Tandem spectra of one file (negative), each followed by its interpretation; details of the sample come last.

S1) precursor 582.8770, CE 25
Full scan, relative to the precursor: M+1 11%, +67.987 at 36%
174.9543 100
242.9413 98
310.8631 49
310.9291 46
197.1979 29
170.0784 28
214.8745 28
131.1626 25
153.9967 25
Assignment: Likely inorganic or metal-containing ion. Eluted at 517 s.

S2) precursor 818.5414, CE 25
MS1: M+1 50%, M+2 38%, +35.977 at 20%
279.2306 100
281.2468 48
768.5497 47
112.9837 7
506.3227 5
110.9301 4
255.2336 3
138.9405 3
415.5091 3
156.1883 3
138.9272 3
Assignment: Tentative composition C44H82ClNO8P-. Eluted at 561 s.
Assigned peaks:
  279.2306: C18H31O2-
  281.2468: C18H33O2-

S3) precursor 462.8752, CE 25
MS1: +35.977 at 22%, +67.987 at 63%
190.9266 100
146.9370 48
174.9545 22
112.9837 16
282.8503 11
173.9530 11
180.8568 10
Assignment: Likely inorganic or metal-containing ion. Eluted at 585 s.

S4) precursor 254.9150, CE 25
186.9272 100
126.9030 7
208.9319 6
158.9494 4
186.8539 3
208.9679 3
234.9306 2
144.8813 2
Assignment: Likely inorganic or metal-containing ion. The spectrum may be mixed. Eluted at 588 s.

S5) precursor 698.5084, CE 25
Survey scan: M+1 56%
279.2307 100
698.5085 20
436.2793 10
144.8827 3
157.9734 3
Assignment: Likely formula C39H74NO7P ([M-H]-, ion C39H73NO7P-). Likely class: Glycerophospholipids. Eluted at 613 s.
Assigned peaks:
  279.2307: C18H31O2-
  436.2793: C21H43NO6P-
  698.5085: precursor

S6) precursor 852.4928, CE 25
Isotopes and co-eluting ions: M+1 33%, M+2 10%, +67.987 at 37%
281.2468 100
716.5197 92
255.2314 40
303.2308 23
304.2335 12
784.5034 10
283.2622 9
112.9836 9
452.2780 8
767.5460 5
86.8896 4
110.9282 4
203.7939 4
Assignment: Likely the lipid PE 36:4 (C41H74NO8P, [M+CF3COO]-). Another ion of the same compound would help confirm this. Eluted at 631 s.
Assigned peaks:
  255.2314: C16H31O2-
  281.2468: C18H33O2-
  283.2622: C18H35O2-

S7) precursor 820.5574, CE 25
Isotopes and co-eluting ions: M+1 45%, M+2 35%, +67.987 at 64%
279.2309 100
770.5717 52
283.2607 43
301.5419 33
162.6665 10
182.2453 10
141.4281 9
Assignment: A weak lead: PC 36:2, C44H84NO8P, [M+Cl]-. Eluted at 632 s.

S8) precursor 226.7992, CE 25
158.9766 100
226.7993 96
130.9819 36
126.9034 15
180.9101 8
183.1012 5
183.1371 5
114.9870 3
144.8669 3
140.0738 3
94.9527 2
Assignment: Likely inorganic or metal-containing ion. The spectrum may be mixed. Eluted at 644 s.

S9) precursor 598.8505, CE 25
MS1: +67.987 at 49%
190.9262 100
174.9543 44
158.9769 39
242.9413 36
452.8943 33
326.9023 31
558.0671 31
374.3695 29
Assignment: Likely inorganic or metal-containing ion. Eluted at 659 s.

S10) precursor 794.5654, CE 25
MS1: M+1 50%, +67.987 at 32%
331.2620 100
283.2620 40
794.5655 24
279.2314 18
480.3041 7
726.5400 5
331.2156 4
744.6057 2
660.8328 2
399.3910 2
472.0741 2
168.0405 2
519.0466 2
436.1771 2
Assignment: A weak lead: PE 40:4, C45H82NO8P, [M-H]-. Eluted at 681 s.
Assigned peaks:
  279.2314: C18H31O2-
  283.2620: C18H35O2-
  331.2620: C22H35O2-
  480.3041: C23H47NO7P-
  726.5400: C41H77NO7P-
  794.5655: precursor

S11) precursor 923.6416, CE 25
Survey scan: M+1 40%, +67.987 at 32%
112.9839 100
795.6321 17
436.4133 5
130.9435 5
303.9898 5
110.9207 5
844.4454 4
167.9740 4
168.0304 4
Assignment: Tentative composition C49H93N2NaO10P-. Another ion of the same compound would help confirm this. Eluted at 685 s.
Assigned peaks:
  112.9839: C2H2NaO4-
  436.4133: C28H54NO2-

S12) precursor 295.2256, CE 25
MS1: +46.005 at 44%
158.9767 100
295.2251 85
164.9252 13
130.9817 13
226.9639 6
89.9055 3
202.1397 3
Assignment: Likely inorganic or metal-containing ion. Eluted at 688 s.

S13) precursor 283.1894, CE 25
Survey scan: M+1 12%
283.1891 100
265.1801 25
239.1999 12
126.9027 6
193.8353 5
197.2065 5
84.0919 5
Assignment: Tentative composition C16H27O4-. Eluted at 691 s.

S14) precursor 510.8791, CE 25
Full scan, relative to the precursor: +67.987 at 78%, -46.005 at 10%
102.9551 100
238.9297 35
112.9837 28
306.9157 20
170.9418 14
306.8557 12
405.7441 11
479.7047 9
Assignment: Likely inorganic or metal-containing ion. Eluted at 692 s.

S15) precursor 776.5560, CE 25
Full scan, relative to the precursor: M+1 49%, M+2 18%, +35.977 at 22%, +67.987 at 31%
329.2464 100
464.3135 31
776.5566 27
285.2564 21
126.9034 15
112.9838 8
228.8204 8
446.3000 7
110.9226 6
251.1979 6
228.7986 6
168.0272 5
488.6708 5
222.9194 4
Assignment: Likely formula C45H80NO7P ([M-H]-, ion C45H79NO7P-). A better scan would help confirm this. Eluted at 695 s.
Assigned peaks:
  285.2564: C21H33-
  329.2464: C22H33O2-
  446.3000: C23H45NO5P-
  776.5566: precursor

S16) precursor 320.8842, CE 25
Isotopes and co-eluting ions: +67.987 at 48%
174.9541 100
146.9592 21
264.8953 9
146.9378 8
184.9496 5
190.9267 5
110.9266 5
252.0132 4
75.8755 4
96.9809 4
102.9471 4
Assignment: Likely inorganic or metal-containing ion. Eluted at 703 s.

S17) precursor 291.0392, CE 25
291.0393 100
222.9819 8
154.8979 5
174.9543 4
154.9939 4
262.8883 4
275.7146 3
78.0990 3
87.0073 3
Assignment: Likely inorganic or metal-containing ion. Eluted at 706 s.

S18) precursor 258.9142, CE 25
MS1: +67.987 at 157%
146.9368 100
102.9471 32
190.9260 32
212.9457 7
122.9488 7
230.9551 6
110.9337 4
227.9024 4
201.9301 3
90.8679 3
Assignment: Likely inorganic or metal-containing ion. Eluted at 715 s.

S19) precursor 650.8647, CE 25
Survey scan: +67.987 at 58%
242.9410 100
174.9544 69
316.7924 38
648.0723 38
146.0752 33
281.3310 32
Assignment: Likely inorganic or metal-containing ion. A better scan would help confirm this. Eluted at 719 s.

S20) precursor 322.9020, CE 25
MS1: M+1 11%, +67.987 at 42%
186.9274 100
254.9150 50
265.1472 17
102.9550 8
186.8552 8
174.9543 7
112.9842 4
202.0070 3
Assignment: Likely inorganic or metal-containing ion. Eluted at 733 s.

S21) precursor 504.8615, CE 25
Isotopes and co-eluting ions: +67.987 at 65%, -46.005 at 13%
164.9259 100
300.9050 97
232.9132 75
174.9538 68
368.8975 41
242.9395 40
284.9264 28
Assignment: Likely inorganic or metal-containing ion. Eluted at 735 s.

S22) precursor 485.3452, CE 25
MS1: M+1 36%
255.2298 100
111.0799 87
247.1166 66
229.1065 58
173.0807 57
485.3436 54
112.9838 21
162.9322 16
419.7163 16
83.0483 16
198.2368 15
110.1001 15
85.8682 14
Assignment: Composition C27H49O7-; not identified further. Eluted at 742 s.
Assigned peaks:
  111.0799: C7H11O-
  173.0807: C8H13O4-
  229.1065: C11H17O5-
  247.1166: C11H19O6-
  485.3436: precursor

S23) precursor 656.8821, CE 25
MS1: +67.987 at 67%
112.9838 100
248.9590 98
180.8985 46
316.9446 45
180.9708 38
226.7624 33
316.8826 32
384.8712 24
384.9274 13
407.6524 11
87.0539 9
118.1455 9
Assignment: Likely inorganic or metal-containing ion. Eluted at 759 s.

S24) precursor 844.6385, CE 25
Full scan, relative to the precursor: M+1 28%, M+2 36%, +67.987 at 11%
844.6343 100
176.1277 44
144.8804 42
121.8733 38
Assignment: Tentative composition C47H91NO9P-. Another ion of the same compound would help confirm this. Eluted at 769 s.

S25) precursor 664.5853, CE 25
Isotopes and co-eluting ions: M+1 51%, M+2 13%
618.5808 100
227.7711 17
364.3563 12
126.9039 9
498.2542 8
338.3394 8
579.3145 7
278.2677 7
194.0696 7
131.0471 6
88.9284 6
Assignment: Tentative composition C41H78NO5-. Eluted at 775 s.

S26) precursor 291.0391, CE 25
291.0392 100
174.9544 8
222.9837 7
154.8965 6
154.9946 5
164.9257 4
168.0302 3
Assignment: Likely inorganic or metal-containing ion. Eluted at 829 s.

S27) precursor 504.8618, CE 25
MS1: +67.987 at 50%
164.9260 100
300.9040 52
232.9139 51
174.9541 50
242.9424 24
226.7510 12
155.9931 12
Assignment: Likely inorganic or metal-containing ion. Eluted at 846 s.

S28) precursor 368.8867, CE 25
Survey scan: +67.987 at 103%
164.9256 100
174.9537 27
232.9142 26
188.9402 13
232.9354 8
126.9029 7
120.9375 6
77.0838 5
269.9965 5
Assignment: Likely inorganic or metal-containing ion. A better scan would help confirm this. Eluted at 846 s.

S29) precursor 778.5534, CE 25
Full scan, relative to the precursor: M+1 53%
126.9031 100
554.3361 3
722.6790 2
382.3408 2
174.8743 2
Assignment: Tentative composition C41H81NO10P-. Some main peaks are unassigned, so the spectrum may be mixed. Eluted at 908 s.

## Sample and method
Species: Mus musculus
Mass spectrometer: Thermo Q Exactive Plus Orbitrap
Run details: treatment: normal diet; method: negative mode, reversed phase C18; time: 16 weeks; genotype: wild type; material: liver; chromatography: Reversed phase; ACQUITY UPLC CSH C18 (100 x 2.1mm,1.7um)
Dataset: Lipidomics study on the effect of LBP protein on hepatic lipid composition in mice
